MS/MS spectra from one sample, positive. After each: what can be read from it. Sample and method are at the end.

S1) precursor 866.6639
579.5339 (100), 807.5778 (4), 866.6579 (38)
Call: Tentatively the lipid PC 40:1 (C48H94NO8P, [M+Na]+). A better scan would help confirm this. (p = 0.68). Elutes at 11.1 min.

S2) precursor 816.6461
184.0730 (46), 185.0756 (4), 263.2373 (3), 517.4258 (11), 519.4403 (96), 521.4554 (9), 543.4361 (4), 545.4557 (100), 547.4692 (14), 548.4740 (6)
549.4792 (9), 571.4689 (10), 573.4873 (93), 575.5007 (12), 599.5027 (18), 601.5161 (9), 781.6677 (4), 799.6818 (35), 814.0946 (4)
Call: Best ion formula, uncertain: C46H91NO8P+. The call may need more than this one scan. (p = 0.51). Elutes at 9.6 min.
Peaks: 575.5007 C37H67O4+; 547.4692 C35H63O4+; 521.4554 C33H61O4+; 519.4403 C33H59O4+; 184.0730 C5H15NO4P+

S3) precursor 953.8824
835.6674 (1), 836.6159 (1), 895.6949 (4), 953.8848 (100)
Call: The ion is C61H118NaO5+. This ion alone may not settle the call. Elutes at 12.1 min.

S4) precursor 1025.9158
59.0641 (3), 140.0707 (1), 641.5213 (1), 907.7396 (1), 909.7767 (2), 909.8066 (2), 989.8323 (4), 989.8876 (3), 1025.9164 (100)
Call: Best ion formula, uncertain: C65H121N2O6+. This ion alone may not settle the call. Elutes at 11.2 min.

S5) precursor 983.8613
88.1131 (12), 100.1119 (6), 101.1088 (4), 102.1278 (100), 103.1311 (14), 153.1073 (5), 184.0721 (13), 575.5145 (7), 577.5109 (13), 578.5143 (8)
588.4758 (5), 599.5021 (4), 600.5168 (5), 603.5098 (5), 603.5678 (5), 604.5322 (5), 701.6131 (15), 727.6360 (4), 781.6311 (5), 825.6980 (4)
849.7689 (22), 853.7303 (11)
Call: Fragments with one fitting formula: 102.1278 C6H16N+, 100.1119 C6H14N+, 88.1131 C5H14N+. Formula: undetermined. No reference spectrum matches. Elutes at 10.3 min.

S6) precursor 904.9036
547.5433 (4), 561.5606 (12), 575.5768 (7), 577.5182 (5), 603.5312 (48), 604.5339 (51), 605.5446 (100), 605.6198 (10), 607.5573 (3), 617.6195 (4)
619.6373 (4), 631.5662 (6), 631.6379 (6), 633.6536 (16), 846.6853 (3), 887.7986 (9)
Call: Best ion formula, uncertain: C59H118NO4+. This ion alone may not settle the call. Elutes at 12.2 min.

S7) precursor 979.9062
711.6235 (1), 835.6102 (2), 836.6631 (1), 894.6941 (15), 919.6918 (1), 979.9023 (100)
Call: Best ion formula, uncertain: C63H120NaO5+. This ion alone may not settle the call. Elutes at 12.1 min.

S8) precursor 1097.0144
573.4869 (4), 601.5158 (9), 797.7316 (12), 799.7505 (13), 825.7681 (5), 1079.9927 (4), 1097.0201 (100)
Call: Likely formula C71H130O6 ([M+NH4]+, ion C71H134NO6+). Elutes at 12.4 min.

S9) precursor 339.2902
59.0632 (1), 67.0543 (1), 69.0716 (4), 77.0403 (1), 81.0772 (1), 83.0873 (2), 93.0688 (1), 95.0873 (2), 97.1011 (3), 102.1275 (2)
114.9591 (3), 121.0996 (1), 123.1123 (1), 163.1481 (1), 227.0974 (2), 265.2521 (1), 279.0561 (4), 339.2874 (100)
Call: Fragments with one fitting formula: 163.1481 C12H19+, 102.1275 C6H16N+, 97.1011 C7H13+, 67.0543 C5H7+. Formula: undetermined. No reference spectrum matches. Elutes at 10.8 min.

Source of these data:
Organism or sample type: Mus musculus
Treatment: high-fat diet plus streptozotocin, diet reversed to control
Time: 24 weeks of age
Material: sciatic nerve
Strain: C57BL/6
Project: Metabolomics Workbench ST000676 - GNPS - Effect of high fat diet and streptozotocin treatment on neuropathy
